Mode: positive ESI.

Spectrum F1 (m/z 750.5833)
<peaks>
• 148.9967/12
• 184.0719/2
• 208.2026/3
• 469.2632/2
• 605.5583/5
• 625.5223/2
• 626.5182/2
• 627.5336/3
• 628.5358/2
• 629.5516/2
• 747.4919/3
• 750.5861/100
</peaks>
Ion formula C42H81NNaO8+; adduct and structure open. This ion alone may not settle the call. It comes off at 663 s.

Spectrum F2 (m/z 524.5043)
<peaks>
• 194.1904/6 <C13H24N+>
• 196.2059/12 <C13H26N+>
• 208.2058/100 <C14H26N+>
• 209.2081/17
• 210.2204/9 <C14H28N+>
• 222.2216/81 <C15H28N+>
• 223.2244/15
• 226.2157/16 <C14H28NO+>
• 240.2331/14
• 250.2524/10 <C17H32N+>
• 264.2658/16
• 265.2719/4
• 488.4863/3
• 506.4917/5 <C33H64NO2+ (H2O lost)>
• 522.5972/94
</peaks>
A weak lead: Cer 33:1;O2, C33H65NO3, [M+H]+. (p = 0.69). It comes off at 664 s.

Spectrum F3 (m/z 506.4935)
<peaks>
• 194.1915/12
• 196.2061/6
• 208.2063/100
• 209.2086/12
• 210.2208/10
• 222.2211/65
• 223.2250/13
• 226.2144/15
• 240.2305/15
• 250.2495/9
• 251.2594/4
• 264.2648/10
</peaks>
Best ion formula, uncertain: C33H64NO2+. It comes off at 664 s.

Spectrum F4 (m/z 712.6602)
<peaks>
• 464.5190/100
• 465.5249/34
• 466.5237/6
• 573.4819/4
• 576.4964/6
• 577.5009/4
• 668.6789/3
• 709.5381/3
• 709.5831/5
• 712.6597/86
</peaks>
Tentative formulas, best first: C47H86NO3+ (50% of fragment height). It comes off at 667 s.

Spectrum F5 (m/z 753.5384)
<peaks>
• 148.9973/100 <C2H7NaO4P+>
• 167.0058/10
• 184.0729/7
• 208.2049/9
• 222.2233/7
• 265.2523/6 <C18H33O+>
• 469.2686/6 <C23H43NaO6P+>
• 578.5595/6
• 603.5323/20
• 604.5423/8
• 605.5532/19
• 606.5527/9
• 625.5164/31
• 626.5156/17
• 627.5292/36 <C39H72NaO4+>
• 628.5350/20
• 629.5502/8
• 631.5661/13
• 750.5234/8
• 750.5815/13
• 751.5290/77
• 753.5385/68 <C41H79NaO8P+ (precursor)>
</peaks>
C41H79NaO8P+; most likely C41H79O8P as [M+Na]+. No structure assigned. Class: Glycerophospholipids. (p = 0.84). It comes off at 667 s.
Possible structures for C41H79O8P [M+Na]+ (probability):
CCCCCCCCC=CCCCCCCCC(=O)OC(COC(=O)CCCCCCCCCCCCCCCCC)COP(=O)(O)OCC: 0.24
CCCCCCCCC=CCCCCCCCCCC(=O)OC(COC(=O)CCCCCCCCCCCCCCC)COP(=O)(O)OCC: 0.06
CCCCCCCCCC=CCCCCCCCC(=O)OC(COC(=O)CCCCCCCCCCCCCCCC)COP(=O)(O)OCC: 0.03
none of these: 0.67

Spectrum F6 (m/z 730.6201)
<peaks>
• 184.0715/3
• 266.2846/14 <C18H36N+>
• 284.2943/51 <C18H38NO+>
• 285.2977/9
• 302.3068/12
• 303.3063/3
• 532.5441/6 <C36H70NO+>
• 550.5573/100
• 551.5596/44
• 552.5655/8
• 568.5671/42 <C36H74NO3+>
• 569.5702/16
• 570.5734/4
• 601.5219/4
• 603.5353/10 <C39H71O4+>
• 605.5480/12 <C39H73O4+>
</peaks>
Ion formula C42H84NO8+; adduct and structure open. Class: Sphingolipids. (p = 1.00). It comes off at 674 s.

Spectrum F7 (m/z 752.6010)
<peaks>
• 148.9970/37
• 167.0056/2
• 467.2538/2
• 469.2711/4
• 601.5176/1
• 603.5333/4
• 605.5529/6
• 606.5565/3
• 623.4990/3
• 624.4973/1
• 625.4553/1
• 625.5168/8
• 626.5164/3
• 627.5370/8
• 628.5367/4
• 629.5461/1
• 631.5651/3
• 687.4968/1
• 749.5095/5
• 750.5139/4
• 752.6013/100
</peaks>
Ion formula C42H83NNaO8+; adduct and structure open. This ion alone may not settle the call. It comes off at 675 s.

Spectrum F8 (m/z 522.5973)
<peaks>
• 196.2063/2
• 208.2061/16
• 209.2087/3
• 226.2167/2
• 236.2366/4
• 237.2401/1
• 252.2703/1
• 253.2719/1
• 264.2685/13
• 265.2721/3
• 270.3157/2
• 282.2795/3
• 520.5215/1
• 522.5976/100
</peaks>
Best ion formula, uncertain: C36H76N+. It comes off at 683 s.

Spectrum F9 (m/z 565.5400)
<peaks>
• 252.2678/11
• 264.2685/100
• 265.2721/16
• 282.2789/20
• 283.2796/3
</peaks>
A weak lead: Cer 36:2;O2, C36H69NO3, [M+H]+. What was isolated is the M+1 isotope of that ion. (p = 0.51). It comes off at 685 s.

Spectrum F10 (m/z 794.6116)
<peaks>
• 184.0750/2 <C12H10NO+>
• 224.2374/1 <C15H30N+>
• 236.2364/4 <C16H30N+>
• 252.2693/2
• 264.2664/5 <C16H35NNa+>
• 588.5770/2
• 600.5729/3
• 601.5761/2 <C37H77O5+>
• 618.5801/6
• 650.5223/2
• 753.4800/3
• 754.4839/1
• 780.6406/2
• 791.5189/2
• 791.5708/2
• 792.4891/2
• 794.6111/100 <C44H85NNaO9+ (precursor)>
</peaks>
Likely the lipid HexCer 38:1;O3 (C44H85NO9, [M+Na]+). This ion alone may not settle the call. (p = 0.90). It comes off at 687 s.

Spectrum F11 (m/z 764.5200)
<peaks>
• 101.0690/8
• 120.9665/10
• 164.0071/22
• 184.0741/7
• 239.2379/10
• 313.2666/7
• 354.2852/7
• 599.5016/15 <C39H67O4+>
• 600.5097/6
• 621.4842/20
• 622.4883/16
• 623.5029/100 <C41H67O4+>
• 624.5091/47
• 625.5103/16
• 719.4615/16 <C41H68O8P+ (C2H7N lost)>
• 761.4658/5
• 762.5087/26
</peaks>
Best ion formula, uncertain: C43H75NO8P+. (p = 0.84). It comes off at 692 s.

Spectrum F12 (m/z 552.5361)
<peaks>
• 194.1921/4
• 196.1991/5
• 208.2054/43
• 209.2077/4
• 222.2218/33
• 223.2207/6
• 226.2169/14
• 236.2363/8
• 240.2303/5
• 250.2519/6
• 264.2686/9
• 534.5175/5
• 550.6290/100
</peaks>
Best ion formula, uncertain: C35H70NO3+. It comes off at 704 s.

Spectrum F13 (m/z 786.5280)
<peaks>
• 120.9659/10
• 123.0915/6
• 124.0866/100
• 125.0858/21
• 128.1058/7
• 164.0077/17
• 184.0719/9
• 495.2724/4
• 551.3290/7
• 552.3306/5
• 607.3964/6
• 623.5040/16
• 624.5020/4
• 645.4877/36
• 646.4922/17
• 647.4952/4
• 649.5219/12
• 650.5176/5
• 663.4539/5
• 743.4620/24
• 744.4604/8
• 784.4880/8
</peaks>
Best ion formula, uncertain: C42H77NO10P+. This scan alone may not settle the call. Some main peaks are unassigned, so the spectrum may be mixed. It comes off at 709 s.

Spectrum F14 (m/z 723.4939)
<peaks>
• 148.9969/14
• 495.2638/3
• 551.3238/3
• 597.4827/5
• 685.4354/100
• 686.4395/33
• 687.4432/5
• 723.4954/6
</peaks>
Ion formula C41H72O8P+; adduct and structure open. This scan alone may not settle the call. Some main peaks are unassigned, so the spectrum may be mixed. It comes off at 710 s.

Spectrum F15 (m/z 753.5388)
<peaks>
• 95.0864/4
• 123.1191/4
• 148.9605/4
• 148.9972/100 <C2H7NaO4P+>
• 167.0079/5 <C2H9NaO5P+>
• 469.2666/7 <C23H43NaO6P+>
• 471.2893/5
• 602.5268/11 <C39H70O4+•>
• 603.5369/9
• 604.5391/7
• 605.5540/23
• 606.5554/10
• 624.5070/11
• 625.5146/23
• 626.5232/11
• 627.5345/33
• 628.5377/20
• 629.5401/7
• 750.5128/11
• 751.5236/21
• 753.5410/56 <C41H79NaO8P+ (precursor)>
</peaks>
C41H79NaO8P+; most likely C41H79O8P as [M+Na]+. No structure assigned. (p = 0.91). It comes off at 736 s.
Possible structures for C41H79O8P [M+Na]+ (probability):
CCCCCCCCC=CCCCCCCCC(=O)OC(COC(=O)CCCCCCCCCCCCCCCCC)COP(=O)(O)OCC: 0.30
CCCCCCCCC=CCCCCCCCC(=O)OC(COC(=O)CCCCCCCCCCCCCCCCC)COP(=O)(OC)OC (in silico): 0.04
CCCCCCCCC=CCCCCCCCCCC(=O)OC(COC(=O)CCCCCCCCCCCCCCC)COP(=O)(O)OCC: 0.04
CCCCC=CCCCCCCCC(=O)OC(COC(=O)CCCCCCCCCCCCCCCCCCCCC)COP(=O)(O)OCC: 0.04
none of these: 0.58

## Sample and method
Source given for the study: food metagenome
Instrument: maXis
Sample metadata: food type: Lizard; setting: food; material: lizard; extract: ethanol; method: C18 RP-UHPLC, positive mode, Bruker maXis Impact
Project: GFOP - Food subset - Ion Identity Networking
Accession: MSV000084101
